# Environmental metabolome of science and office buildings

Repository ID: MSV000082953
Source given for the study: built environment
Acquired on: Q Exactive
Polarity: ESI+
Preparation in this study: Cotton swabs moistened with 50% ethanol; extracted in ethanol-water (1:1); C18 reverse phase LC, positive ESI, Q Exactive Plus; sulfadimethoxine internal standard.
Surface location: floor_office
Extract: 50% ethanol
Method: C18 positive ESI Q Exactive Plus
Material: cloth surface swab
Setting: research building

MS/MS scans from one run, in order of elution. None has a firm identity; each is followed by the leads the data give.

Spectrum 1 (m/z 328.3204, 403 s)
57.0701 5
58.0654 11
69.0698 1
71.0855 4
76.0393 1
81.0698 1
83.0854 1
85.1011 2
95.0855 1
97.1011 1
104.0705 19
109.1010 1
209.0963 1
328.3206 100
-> [M+H]+ of C20H41NO2; probably carboxymethyl-hexadecyl-dimethylazanium, CCCCCCCCCCCCCCCC[N+](C)(C)CC(=O)[O-] or a near isomer. Likely class: Carboxylic acids and derivatives.
Fragment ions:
  m/z 57.0701 C4H9+
  m/z 58.0654 C3H8N+
  m/z 71.0855 C5H11+
  m/z 76.0393 C2H6NO2+
  m/z 81.0698 C6H9+
  m/z 83.0854 C6H11+
  m/z 85.1011 C6H13+
  m/z 95.0855 C7H11+
  m/z 104.0705 C4H10NO2+
  m/z 109.1010 C8H13+
  m/z 328.3206 precursor
Chance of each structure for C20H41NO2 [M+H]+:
  carboxymethyl-hexadecyl-dimethylazanium, CCCCCCCCCCCCCCCC[N+](C)(C)CC(=O)[O-] (0.80)
  something else (0.20)

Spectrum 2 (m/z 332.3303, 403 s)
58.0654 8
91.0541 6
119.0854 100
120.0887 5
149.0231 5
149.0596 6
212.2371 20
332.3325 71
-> [M]+ of C23H42N; probably dodecyl-[(4-ethylphenyl)methyl]-dimethylazanium, CCCCCCCCCCCC[N+](C)(C)Cc1ccc(CC)cc1 or a near isomer. Likely class: Benzene and substituted derivatives.
Fragment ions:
  m/z 58.0654 C3H8N+
  m/z 91.0541 C7H7+
  m/z 119.0854 C9H11+
  m/z 212.2371 C14H30N+ (C9H12 lost)
  m/z 332.3325 precursor
Chance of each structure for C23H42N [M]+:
  dodecyl-[(4-ethylphenyl)methyl]-dimethylazanium, CCCCCCCCCCCC[N+](C)(C)Cc1ccc(CC)cc1 (0.72)
  something else (0.28)

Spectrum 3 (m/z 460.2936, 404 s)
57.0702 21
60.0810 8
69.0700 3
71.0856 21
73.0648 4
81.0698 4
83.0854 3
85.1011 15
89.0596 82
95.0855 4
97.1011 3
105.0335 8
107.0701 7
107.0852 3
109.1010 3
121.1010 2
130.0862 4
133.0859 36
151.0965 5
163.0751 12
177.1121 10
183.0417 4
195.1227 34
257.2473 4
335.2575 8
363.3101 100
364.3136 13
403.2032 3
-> Tentatively CCCCCCCCCCCCOCCOCCOCCOCCOS(=O)(=O)O or a related isomer (C20H42O8S, [M+NH4]+). Likely class: Organic sulfuric acids and derivatives.
Fragment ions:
  m/z 57.0702 C4H9+
  m/z 71.0856 C5H11+
  m/z 85.1011 C6H13+
  m/z 89.0596 C4H9O2+
  m/z 95.0855 C7H11+
  m/z 105.0335 C7H5O+
  m/z 107.0701 C4H11O3+
  m/z 133.0859 C6H13O3+
  m/z 151.0965 C6H15O4+
  m/z 163.0751 C10H11O2+
  m/z 177.1121 C8H17O4+
  m/z 195.1227 C8H19O5+
  m/z 257.2473 C16H33O2+
  m/z 363.3101 C20H43O5+ (H3NO3S lost)
Chance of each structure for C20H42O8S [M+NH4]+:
  CCCCCCCCCCCCOCCOCCOCCOCCOS(=O)(=O)O (0.55)
  something else (0.45)

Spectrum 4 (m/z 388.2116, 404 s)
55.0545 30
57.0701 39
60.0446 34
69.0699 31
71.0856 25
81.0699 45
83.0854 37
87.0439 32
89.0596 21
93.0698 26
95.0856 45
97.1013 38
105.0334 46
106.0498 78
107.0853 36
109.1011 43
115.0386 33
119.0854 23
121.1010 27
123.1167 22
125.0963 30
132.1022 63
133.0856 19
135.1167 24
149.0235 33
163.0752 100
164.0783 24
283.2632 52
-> Ion formula C22H30NO5+; adduct and structure open. A better scan would help confirm this.
Fragment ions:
  m/z 55.0545 C4H7+
  m/z 57.0701 C4H9+
  m/z 69.0699 C5H9+
  m/z 71.0856 C5H11+
  m/z 81.0699 C6H9+
  m/z 83.0854 C6H11+
  m/z 87.0439 C4H7O2+
  m/z 93.0698 C7H9+
  m/z 95.0856 C7H11+
  m/z 97.1013 C7H13+
  m/z 105.0334 C7H5O+
  m/z 107.0853 C8H11+
  m/z 109.1011 C8H13+
  m/z 115.0386 C5H7O3+
  m/z 119.0854 C9H11+
  m/z 121.1010 C9H13+
  m/z 123.1167 C9H15+
  m/z 125.0963 C8H13O+
  m/z 135.1167 C10H15+
  m/z 149.0235 C8H5O3+
  m/z 163.0752 C10H11O2+

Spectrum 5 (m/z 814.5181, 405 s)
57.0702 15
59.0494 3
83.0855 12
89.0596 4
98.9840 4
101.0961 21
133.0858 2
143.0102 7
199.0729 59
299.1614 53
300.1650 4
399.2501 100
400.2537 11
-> Tentatively Tri(butoxyethyl)phosphate, CCCCOCCOP(=O)(OCCOCCCC)OCCOCCCC (C18H39O7P, [2M+NH4]+). This ion alone may not settle the call.
Fragment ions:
  m/z 57.0702 C4H9+
  m/z 83.0855 C6H11+
  m/z 101.0961 C6H13O+
  m/z 143.0102 C2H8O5P+
  m/z 199.0729 C6H16O5P+
  m/z 299.1614 C12H28O6P+
  m/z 399.2501 C18H40O7P+

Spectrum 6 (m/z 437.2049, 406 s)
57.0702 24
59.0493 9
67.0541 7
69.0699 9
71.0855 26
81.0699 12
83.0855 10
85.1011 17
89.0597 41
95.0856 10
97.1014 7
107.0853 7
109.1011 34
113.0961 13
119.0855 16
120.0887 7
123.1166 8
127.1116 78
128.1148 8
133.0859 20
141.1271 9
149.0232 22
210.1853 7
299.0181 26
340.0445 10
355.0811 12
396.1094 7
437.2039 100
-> Fragments with one fitting formula: 141.1271 C9H17O+, 133.0859 C6H13O3+, 127.1116 C8H15O+, 123.1166 C9H15+, 119.0855 C9H11+, 113.0961 C7H13O+, 109.1011 C8H13+, 107.0853 C8H11+, 97.1014 C7H13+, 95.0856 C7H11+, 89.0597 C4H9O2+, 85.1011 C6H13+, 83.0855 C6H11+, 81.0699 C6H9+, 71.0855 C5H11+, 69.0699 C5H9+, 67.0541 C5H7+, 59.0493 C3H7O+, 57.0702 C4H9+.

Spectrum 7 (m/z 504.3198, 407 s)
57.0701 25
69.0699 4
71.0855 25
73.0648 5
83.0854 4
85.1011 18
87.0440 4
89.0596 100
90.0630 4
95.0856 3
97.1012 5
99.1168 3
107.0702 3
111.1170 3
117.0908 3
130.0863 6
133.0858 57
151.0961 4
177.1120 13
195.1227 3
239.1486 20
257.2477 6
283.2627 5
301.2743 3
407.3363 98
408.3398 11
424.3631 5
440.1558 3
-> [M+NH4]+ of C22H46O9S; probably C12-alkyl-5-ethoxy-sulfate, CCCCCCCCCCCCOCCOCCOCCOCCOCCOS(=O)(=O)O or a near isomer. Likely class: Organic sulfuric acids and derivatives.
Fragment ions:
  m/z 57.0701 C4H9+
  m/z 69.0699 C5H9+
  m/z 71.0855 C5H11+
  m/z 73.0648 C4H9O+
  m/z 85.1011 C6H13+
  m/z 89.0596 C4H9O2+
  m/z 97.1012 C7H13+
  m/z 133.0858 C6H13O3+
  m/z 177.1120 C8H17O4+
  m/z 239.1486 C10H23O6+
  m/z 257.2477 C16H33O2+
  m/z 407.3363 C22H47O6+ (H3NO3S lost)
Chance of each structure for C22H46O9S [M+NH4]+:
  C12-alkyl-5-ethoxy-sulfate, CCCCCCCCCCCCOCCOCCOCCOCCOCCOS(=O)(=O)O (0.72)
  something else (0.28)

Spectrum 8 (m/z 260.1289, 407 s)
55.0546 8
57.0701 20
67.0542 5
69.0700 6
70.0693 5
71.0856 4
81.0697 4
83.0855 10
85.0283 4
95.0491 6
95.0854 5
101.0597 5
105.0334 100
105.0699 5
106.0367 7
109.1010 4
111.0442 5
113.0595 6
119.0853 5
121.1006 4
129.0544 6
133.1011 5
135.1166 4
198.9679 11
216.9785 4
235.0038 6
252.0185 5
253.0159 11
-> Ion formula probably C15H18NO3+.
Fragment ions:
  m/z 55.0546 C4H7+
  m/z 57.0701 C4H9+
  m/z 67.0542 C5H7+ (C10H11NO3 lost)
  m/z 69.0700 C5H9+ (C10H9NO3 lost)
  m/z 71.0856 C5H11+ (C10H7NO3 lost)
  m/z 81.0697 C6H9+ (C9H9NO3 lost)
  m/z 83.0855 C6H11+ (C9H7NO3 lost)
  m/z 85.0283 C4H5O2+ (C11H13NO lost)
  m/z 95.0491 C6H7O+ (C9H11NO2 lost)
  m/z 95.0854 C7H11+ (C8H7NO3 lost)
  m/z 101.0597 C5H9O2+ (C10H9NO lost)
  m/z 105.0334 C7H5O+ (C8H13NO2 lost)
  m/z 105.0699 C8H9+ (C7H9NO3 lost)
  m/z 109.1010 C8H13+ (C7H5NO3 lost)
  m/z 111.0442 C6H7O2+ (C9H11NO lost)
  m/z 113.0595 C6H9O2+ (C9H9NO lost)
  m/z 119.0853 C9H11+ (C6H7NO3 lost)
  m/z 121.1006 C9H13+ (C6H5NO3 lost)
  m/z 129.0544 C6H9O3+ (C9H9N lost)
  m/z 133.1011 C10H13+ (C5H5NO3 lost)
  m/z 135.1166 C10H15+ (C5H3NO3 lost)

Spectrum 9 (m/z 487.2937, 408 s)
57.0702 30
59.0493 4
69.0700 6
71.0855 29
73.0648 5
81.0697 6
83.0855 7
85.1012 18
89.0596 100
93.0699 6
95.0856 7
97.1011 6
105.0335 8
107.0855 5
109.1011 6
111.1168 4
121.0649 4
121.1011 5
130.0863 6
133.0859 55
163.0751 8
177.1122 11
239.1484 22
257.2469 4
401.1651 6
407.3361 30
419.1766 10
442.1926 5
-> Tentatively C12-alkyl-5-ethoxy-sulfate, CCCCCCCCCCCCOCCOCCOCCOCCOCCOS(=O)(=O)O or a related isomer (C22H46O9S, [M+H]+). Likely class: Organic sulfuric acids and derivatives.
Fragment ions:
  m/z 57.0702 C4H9+
  m/z 59.0493 C3H7O+
  m/z 69.0700 C5H9+
  m/z 71.0855 C5H11+
  m/z 73.0648 C4H9O+
  m/z 81.0697 C6H9+
  m/z 83.0855 C6H11+
  m/z 85.1012 C6H13+
  m/z 89.0596 C4H9O2+
  m/z 93.0699 C7H9+
  m/z 95.0856 C7H11+
  m/z 97.1011 C7H13+
  m/z 105.0335 C7H5O+
  m/z 107.0855 C8H11+
  m/z 109.1011 C8H13+
  m/z 111.1168 C8H15+
  m/z 121.0649 C8H9O+
  m/z 121.1011 C9H13+
  m/z 133.0859 C6H13O3+
  m/z 163.0751 C10H11O2+
  m/z 177.1122 C8H17O4+
  m/z 239.1484 C10H23O6+
  m/z 257.2469 C16H33O2+
  m/z 407.3361 C22H47O6+ (SO3 lost)
Chance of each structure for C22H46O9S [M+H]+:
  C12-alkyl-5-ethoxy-sulfate, CCCCCCCCCCCCOCCOCCOCCOCCOCCOS(=O)(=O)O (0.65)
  something else (0.35)

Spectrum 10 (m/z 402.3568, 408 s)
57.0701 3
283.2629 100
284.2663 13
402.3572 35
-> Tentatively 2-hexadecanoyloxyethyl-bis(2-hydroxyethyl)-methylazanium, CCCCCCCCCCCCCCCC(=O)OCC[N+](C)(CCO)CCO or a related isomer (C23H48NO4, [M]+).
Fragment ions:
  m/z 283.2629 C18H35O2+ (C5H13NO2 lost)
  m/z 402.3572 precursor
Chance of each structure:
  2-hexadecanoyloxyethyl-bis(2-hydroxyethyl)-methylazanium, CCCCCCCCCCCCCCCC(=O)OCC[N+](C)(CCO)CCO as [M]+ (0.70)
  2-[2-[2-(methylamino)ethoxy]ethoxy]ethyl hexadecanoate, CCCCCCCCCCCCCCCC(=O)OCCOCCOCCNC as [M+H]+ (0.05)
  something else (0.25)

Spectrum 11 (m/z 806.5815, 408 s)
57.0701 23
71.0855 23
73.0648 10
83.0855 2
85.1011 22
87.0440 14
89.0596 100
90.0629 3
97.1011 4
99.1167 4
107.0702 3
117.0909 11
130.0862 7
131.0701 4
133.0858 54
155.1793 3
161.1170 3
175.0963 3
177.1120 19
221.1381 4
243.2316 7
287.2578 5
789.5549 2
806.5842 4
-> Tentatively CCCCCCCCCCCOCCOCCOCCOCCOCCOCCOCCOCCOCCOCCOCCOCCOCCOCCO or a related isomer (C39H80O15, [M+NH4]+). Likely class: Organooxygen compounds.
Fragment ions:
  m/z 57.0701 C4H9+
  m/z 71.0855 C5H11+
  m/z 73.0648 C4H9O+
  m/z 85.1011 C6H13+
  m/z 87.0440 C4H7O2+
  m/z 89.0596 C4H9O2+
  m/z 117.0909 C6H13O2+
  m/z 131.0701 C6H11O3+
  m/z 133.0858 C6H13O3+
  m/z 177.1120 C8H17O4+
  m/z 243.2316 C15H31O2+
  m/z 287.2578 C17H35O3+
  m/z 806.5842 precursor
Chance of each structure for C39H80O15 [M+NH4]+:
  CCCCCCCCCCCOCCOCCOCCOCCOCCOCCOCCOCCOCCOCCOCCOCCOCCOCCO (0.38)
  something else (0.62)

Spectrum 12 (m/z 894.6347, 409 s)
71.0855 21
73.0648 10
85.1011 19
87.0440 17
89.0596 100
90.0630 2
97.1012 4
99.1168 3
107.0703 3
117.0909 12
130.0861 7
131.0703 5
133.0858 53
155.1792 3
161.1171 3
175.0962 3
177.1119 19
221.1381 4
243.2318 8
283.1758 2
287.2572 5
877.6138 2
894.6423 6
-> Tentatively CCCCCCCCCCCOCCOCCOCCOCCOCCOCCOCCOCCOCCOCCOCCOCCOCCOCCOCCOCCO or a related isomer (C43H88O17, [M+NH4]+). Likely class: Organooxygen compounds.
Fragment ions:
  m/z 71.0855 C5H11+
  m/z 73.0648 C4H9O+
  m/z 85.1011 C6H13+
  m/z 87.0440 C4H7O2+
  m/z 89.0596 C4H9O2+
  m/z 117.0909 C6H13O2+
  m/z 131.0703 C6H11O3+
  m/z 133.0858 C6H13O3+
  m/z 177.1119 C8H17O4+
  m/z 221.1381 C10H21O5+
  m/z 243.2318 C15H31O2+
  m/z 287.2572 C17H35O3+
  m/z 894.6423 precursor
Chance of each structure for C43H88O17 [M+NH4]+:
  CCCCCCCCCCCOCCOCCOCCOCCOCCOCCOCCOCCOCCOCCOCCOCCOCCOCCOCCOCCO (0.69)
  something else (0.31)

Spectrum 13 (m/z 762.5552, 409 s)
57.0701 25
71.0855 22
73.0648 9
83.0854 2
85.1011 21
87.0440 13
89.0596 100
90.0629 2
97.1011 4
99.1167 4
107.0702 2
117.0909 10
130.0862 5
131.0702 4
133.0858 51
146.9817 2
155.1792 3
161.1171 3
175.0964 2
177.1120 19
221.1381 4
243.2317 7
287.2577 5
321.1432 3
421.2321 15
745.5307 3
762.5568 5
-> C37H80NO14+; most likely C37H76O14 as [M+NH4]+. No structure assigned. Likely class: Organooxygen compounds.
Fragment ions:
  m/z 57.0701 C4H9+
  m/z 71.0855 C5H11+
  m/z 73.0648 C4H9O+
  m/z 85.1011 C6H13+
  m/z 87.0440 C4H7O2+
  m/z 89.0596 C4H9O2+
  m/z 117.0909 C6H13O2+
  m/z 133.0858 C6H13O3+
  m/z 177.1120 C8H17O4+
  m/z 221.1381 C10H21O5+
  m/z 243.2317 C15H31O2+
  m/z 287.2577 C17H35O3+
  m/z 762.5568 precursor
Chance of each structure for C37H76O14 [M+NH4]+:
  CCCCCCCCCCCOCCOCCOCCOCCOCCOCCOCCOCCOCCOCCOCCOCCOCCO (0.46)
  something else (0.54)

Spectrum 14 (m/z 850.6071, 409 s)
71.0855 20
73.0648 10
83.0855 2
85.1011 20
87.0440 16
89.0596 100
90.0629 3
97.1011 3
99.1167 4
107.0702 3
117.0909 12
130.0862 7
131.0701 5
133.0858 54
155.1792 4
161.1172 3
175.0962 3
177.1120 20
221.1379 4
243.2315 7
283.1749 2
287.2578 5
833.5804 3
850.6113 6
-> Tentatively CCCCCCCCCCCOCCOCCOCCOCCOCCOCCOCCOCCOCCOCCOCCOCCOCCOCCOCCO or a related isomer (C41H84O16, [M+NH4]+). Likely class: Organooxygen compounds.
Fragment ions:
  m/z 71.0855 C5H11+
  m/z 73.0648 C4H9O+
  m/z 85.1011 C6H13+
  m/z 87.0440 C4H7O2+
  m/z 89.0596 C4H9O2+
  m/z 117.0909 C6H13O2+
  m/z 131.0701 C6H11O3+
  m/z 133.0858 C6H13O3+
  m/z 177.1120 C8H17O4+
  m/z 221.1379 C10H21O5+
  m/z 243.2315 C15H31O2+
  m/z 287.2578 C17H35O3+
  m/z 850.6113 precursor
Chance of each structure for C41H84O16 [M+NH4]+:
  CCCCCCCCCCCOCCOCCOCCOCCOCCOCCOCCOCCOCCOCCOCCOCCOCCOCCOCCO (0.40)
  something else (0.60)

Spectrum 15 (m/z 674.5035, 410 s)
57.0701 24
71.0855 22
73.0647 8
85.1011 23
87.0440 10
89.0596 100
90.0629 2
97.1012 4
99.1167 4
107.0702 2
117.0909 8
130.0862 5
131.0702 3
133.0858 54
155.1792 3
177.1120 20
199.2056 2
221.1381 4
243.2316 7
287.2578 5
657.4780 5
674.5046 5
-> Tentatively CCCCCCCCCCCOCCOCCOCCOCCOCCOCCOCCOCCOCCOCCOCCO or a related isomer (C33H68O12, [M+NH4]+). Likely class: Organooxygen compounds.
Fragment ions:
  m/z 57.0701 C4H9+
  m/z 71.0855 C5H11+
  m/z 73.0647 C4H9O+
  m/z 85.1011 C6H13+
  m/z 87.0440 C4H7O2+
  m/z 89.0596 C4H9O2+
  m/z 99.1167 C7H15+
  m/z 117.0909 C6H13O2+
  m/z 133.0858 C6H13O3+
  m/z 177.1120 C8H17O4+
  m/z 243.2316 C15H31O2+
  m/z 287.2578 C17H35O3+
  m/z 657.4780 C33H69O12+ (NH3 lost)
  m/z 674.5046 precursor
Chance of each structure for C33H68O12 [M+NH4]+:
  CCCCCCCCCCCOCCOCCOCCOCCOCCOCCOCCOCCOCCOCCOCCO (0.65)
  something else (0.35)

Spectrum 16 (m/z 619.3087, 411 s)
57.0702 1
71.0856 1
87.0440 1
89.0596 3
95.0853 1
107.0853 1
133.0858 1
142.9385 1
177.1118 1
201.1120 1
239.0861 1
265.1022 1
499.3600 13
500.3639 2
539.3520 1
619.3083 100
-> Precursor loses SO3 to 539.3520. Fragments with one fitting formula: 133.0858 C6H13O3+, 89.0596 C4H9O2+, 87.0440 C4H7O2+, 71.0856 C5H11+, 57.0702 C4H9+.

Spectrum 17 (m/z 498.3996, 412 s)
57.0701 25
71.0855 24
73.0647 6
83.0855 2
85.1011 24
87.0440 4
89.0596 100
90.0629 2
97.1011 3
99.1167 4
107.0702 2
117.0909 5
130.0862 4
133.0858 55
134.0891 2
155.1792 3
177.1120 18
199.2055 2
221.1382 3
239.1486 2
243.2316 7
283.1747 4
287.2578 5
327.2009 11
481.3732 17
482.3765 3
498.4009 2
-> Tentatively CCCCCCCCCCCOCCOCCOCCOCCOCCOCCOCCO or a related isomer (C25H52O8, [M+NH4]+). Likely class: Organooxygen compounds.
Fragment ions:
  m/z 57.0701 C4H9+
  m/z 71.0855 C5H11+
  m/z 73.0647 C4H9O+
  m/z 85.1011 C6H13+
  m/z 89.0596 C4H9O2+
  m/z 99.1167 C7H15+
  m/z 117.0909 C6H13O2+
  m/z 133.0858 C6H13O3+
  m/z 177.1120 C8H17O4+
  m/z 243.2316 C15H31O2+
  m/z 327.2009 C14H31O8+ (C11H25N lost)
  m/z 481.3732 C25H53O8+ (NH3 lost)
  m/z 498.4009 precursor
Chance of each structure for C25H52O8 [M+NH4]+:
  CCCCCCCCCCCOCCOCCOCCOCCOCCOCCOCCO (0.55)
  something else (0.45)

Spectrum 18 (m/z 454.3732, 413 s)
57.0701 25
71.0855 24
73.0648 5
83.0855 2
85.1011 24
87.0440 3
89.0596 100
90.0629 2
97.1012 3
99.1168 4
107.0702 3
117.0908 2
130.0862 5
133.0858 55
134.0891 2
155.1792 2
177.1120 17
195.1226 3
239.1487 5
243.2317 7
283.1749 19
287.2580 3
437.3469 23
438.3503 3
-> Tentatively CCCCCCCCCCCOCCOCCOCCOCCOCCOCCO or a related isomer (C23H48O7, [M+NH4]+). Likely class: Organooxygen compounds.
Fragment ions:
  m/z 57.0701 C4H9+
  m/z 71.0855 C5H11+
  m/z 73.0648 C4H9O+
  m/z 85.1011 C6H13+
  m/z 89.0596 C4H9O2+
  m/z 99.1168 C7H15+
  m/z 133.0858 C6H13O3+
  m/z 177.1120 C8H17O4+
  m/z 239.1487 C10H23O6+
  m/z 243.2317 C15H31O2+
  m/z 283.1749 C12H27O7+ (C11H25N lost)
  m/z 437.3469 C23H49O7+ (NH3 lost)
Chance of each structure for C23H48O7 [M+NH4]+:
  CCCCCCCCCCCOCCOCCOCCOCCOCCOCCO (0.67)
  something else (0.33)

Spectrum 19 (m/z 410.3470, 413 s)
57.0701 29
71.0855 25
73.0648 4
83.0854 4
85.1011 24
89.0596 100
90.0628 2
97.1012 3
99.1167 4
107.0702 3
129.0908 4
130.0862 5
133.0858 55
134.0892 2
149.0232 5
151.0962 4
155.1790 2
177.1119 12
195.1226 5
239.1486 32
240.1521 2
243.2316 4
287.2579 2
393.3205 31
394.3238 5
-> Tentatively 2-[2-[2-[2-(2-undecoxyethoxy)ethoxy]ethoxy]ethoxy]ethanol, CCCCCCCCCCCOCCOCCOCCOCCOCCO or a related isomer (C21H44O6, [M+NH4]+). Likely class: Organooxygen compounds.
Fragment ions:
  m/z 57.0701 C4H9+
  m/z 71.0855 C5H11+
  m/z 85.1011 C6H13+
  m/z 99.1167 C7H15+
  m/z 151.0962 C6H15O4+
  m/z 195.1226 C8H19O5+
  m/z 239.1486 C10H23O6+ (C11H25N lost)
  m/z 393.3205 C21H45O6+ (NH3 lost)
Chance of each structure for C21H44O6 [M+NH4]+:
  2-[2-[2-[2-(2-undecoxyethoxy)ethoxy]ethoxy]ethoxy]ethanol, CCCCCCCCCCCOCCOCCOCCOCCOCCO (0.56)
  CC(C)CCCCCCCCOCCOCCOCCOCCOCCO (0.06)
  CCCCCCCC(C)CCOCCOCCOCCOCCOCCO (0.05)
  CCC(C)CCCCCCCOCCOCCOCCOCCOCCO (0.05)
  something else (0.28)
